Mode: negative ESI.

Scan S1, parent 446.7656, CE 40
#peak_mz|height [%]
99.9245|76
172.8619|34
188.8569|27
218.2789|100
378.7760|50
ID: Reads as inorganic or metal-containing ion. Observed at 1.3 min.

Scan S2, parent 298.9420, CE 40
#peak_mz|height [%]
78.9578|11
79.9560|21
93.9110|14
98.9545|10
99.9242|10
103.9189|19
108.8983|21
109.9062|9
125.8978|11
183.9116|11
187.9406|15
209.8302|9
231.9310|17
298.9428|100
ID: Reads as inorganic or metal-containing ion. Observed at 1.3 min.

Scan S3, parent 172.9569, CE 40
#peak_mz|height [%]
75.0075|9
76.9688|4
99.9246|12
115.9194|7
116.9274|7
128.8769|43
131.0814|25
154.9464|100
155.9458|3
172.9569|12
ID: Losses from the precursor: H2O to 154.9464. The spectrum may be mixed. Observed at 1.3 min.

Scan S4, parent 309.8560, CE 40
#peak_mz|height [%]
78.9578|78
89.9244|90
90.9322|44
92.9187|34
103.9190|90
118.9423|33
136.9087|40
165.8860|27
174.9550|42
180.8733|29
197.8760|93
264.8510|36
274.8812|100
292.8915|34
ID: Reads as inorganic or metal-containing ion. Observed at 1.3 min.

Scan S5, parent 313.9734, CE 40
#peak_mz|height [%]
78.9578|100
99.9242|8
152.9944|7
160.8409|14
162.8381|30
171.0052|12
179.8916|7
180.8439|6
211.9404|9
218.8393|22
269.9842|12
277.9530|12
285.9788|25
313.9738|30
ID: Reads as inorganic or metal-containing ion. Observed at 1.3 min.

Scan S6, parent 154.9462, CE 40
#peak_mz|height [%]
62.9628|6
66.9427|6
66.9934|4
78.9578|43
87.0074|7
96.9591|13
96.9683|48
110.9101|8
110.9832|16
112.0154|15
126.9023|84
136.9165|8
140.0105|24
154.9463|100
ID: Reads as inorganic or metal-containing ion. The spectrum may be mixed. Observed at 1.3 min.

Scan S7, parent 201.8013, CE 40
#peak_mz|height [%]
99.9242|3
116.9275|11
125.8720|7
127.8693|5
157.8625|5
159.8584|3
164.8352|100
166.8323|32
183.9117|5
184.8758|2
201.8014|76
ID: Reads as inorganic or metal-containing ion. Observed at 1.3 min.

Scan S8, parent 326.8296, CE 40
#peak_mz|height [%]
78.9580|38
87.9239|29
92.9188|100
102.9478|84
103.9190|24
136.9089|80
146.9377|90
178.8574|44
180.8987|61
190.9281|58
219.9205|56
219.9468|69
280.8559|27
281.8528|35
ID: Reads as inorganic or metal-containing ion. The spectrum may be mixed. Observed at 1.3 min.

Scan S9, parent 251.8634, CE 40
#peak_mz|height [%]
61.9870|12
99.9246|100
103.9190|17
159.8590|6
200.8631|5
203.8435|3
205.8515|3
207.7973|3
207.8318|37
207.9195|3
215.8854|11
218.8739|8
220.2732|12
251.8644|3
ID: Reads as inorganic or metal-containing ion. The spectrum may be mixed. Observed at 1.3 min.

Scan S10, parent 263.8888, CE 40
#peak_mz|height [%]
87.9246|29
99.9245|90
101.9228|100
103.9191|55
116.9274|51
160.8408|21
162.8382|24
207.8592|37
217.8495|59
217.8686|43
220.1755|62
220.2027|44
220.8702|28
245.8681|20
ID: Reads as inorganic or metal-containing ion. Observed at 1.3 min.

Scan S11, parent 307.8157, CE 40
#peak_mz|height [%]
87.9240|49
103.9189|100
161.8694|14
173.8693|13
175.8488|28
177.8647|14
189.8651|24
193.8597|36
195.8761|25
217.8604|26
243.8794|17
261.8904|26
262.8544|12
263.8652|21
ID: Reads as inorganic or metal-containing ion. The spectrum may be mixed. Observed at 1.3 min.

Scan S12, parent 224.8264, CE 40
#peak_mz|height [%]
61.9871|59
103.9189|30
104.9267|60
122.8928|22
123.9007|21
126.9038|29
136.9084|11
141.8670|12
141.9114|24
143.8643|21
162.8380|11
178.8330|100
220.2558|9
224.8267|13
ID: Reads as inorganic or metal-containing ion. The spectrum may be mixed. Observed at 1.4 min.

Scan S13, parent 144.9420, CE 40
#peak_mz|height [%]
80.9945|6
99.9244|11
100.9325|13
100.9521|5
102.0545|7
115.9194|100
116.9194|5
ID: Reads as inorganic or metal-containing ion. The spectrum may be mixed. Observed at 1.4 min.

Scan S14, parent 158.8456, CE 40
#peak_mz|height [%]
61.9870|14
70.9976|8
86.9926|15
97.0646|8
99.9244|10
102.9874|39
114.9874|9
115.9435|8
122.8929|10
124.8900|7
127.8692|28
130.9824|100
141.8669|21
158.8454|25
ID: Reads as inorganic or metal-containing ion. The spectrum may be mixed. Observed at 1.4 min.

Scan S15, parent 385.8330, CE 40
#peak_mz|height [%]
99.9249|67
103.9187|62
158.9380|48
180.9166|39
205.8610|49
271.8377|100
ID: Reads as inorganic or metal-containing ion. Observed at 1.4 min.

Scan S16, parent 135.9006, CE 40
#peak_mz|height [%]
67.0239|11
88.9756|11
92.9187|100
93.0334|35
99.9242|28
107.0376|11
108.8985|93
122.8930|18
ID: Reads as inorganic or metal-containing ion. The spectrum may be mixed. Observed at 1.4 min.

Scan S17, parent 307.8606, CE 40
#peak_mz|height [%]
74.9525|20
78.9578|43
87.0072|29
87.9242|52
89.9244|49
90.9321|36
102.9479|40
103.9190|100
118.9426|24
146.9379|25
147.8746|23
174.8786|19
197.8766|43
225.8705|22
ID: Reads as inorganic or metal-containing ion. Observed at 1.4 min.

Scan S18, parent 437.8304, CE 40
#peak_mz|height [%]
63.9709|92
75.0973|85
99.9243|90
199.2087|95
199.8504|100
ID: Reads as inorganic or metal-containing ion. The spectrum may be mixed. Observed at 1.4 min.

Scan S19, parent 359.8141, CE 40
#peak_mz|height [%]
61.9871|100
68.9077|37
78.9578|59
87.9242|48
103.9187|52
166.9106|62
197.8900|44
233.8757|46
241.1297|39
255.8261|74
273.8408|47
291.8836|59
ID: Reads as inorganic or metal-containing ion. The spectrum may be mixed. Observed at 1.4 min.

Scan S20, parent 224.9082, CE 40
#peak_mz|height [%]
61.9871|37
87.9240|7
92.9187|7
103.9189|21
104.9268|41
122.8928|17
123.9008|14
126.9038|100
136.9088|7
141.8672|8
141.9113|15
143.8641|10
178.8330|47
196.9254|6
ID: Reads as inorganic or metal-containing ion. The spectrum may be mixed. Observed at 1.4 min.

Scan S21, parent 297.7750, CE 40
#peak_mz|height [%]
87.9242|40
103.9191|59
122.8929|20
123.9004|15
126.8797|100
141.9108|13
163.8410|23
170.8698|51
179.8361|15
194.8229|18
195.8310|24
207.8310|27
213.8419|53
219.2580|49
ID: Reads as inorganic or metal-containing ion. The spectrum may be mixed. Observed at 1.4 min.

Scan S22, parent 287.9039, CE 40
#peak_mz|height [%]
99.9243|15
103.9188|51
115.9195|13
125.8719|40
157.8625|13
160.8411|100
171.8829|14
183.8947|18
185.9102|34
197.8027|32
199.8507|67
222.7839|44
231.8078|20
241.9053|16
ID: Reads as inorganic or metal-containing ion. The spectrum may be mixed. Observed at 1.4 min.

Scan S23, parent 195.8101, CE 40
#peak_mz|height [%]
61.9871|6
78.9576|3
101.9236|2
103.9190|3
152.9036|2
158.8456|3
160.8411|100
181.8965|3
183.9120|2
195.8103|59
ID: Reads as inorganic or metal-containing ion. Observed at 1.4 min.

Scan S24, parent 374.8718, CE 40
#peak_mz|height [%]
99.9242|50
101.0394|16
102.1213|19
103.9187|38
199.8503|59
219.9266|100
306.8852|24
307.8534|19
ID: Reads as inorganic or metal-containing ion. The spectrum may be mixed. Observed at 1.4 min.

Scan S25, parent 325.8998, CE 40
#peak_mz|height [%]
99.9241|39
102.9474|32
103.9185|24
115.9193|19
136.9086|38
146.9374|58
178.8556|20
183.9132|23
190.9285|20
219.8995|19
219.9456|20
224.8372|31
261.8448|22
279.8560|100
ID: Reads as inorganic or metal-containing ion. The spectrum may be mixed. Observed at 1.4 min.

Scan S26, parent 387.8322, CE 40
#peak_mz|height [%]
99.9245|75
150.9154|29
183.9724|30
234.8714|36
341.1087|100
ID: Reads as inorganic or metal-containing ion. The spectrum may be mixed. Observed at 1.5 min.

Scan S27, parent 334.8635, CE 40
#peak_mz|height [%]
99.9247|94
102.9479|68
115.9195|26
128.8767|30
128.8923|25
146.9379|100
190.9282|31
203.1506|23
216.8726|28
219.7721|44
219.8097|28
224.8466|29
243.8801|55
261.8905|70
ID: Reads as inorganic or metal-containing ion. The spectrum may be mixed. Observed at 1.5 min.

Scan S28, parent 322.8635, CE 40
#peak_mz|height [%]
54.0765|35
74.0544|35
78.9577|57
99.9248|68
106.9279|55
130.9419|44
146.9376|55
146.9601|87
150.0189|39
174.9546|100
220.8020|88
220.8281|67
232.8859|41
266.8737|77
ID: Reads as inorganic or metal-containing ion. The spectrum may be mixed. Observed at 1.5 min.

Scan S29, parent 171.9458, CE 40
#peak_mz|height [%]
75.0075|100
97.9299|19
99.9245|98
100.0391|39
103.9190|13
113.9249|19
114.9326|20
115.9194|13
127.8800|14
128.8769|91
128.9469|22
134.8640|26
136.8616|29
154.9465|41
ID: Reads as inorganic or metal-containing ion. The spectrum may be mixed. Observed at 1.5 min.

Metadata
Sample origin: Edwardsiella tarda
Instrument: Agilent 6470A
Material: Bacterial cells
Treatment: exogenous L-arginine
Time: 5 h
Medium: M9 minimal medium
Strain: ATCC 15947
This injection: sample source: Wild-type
Study: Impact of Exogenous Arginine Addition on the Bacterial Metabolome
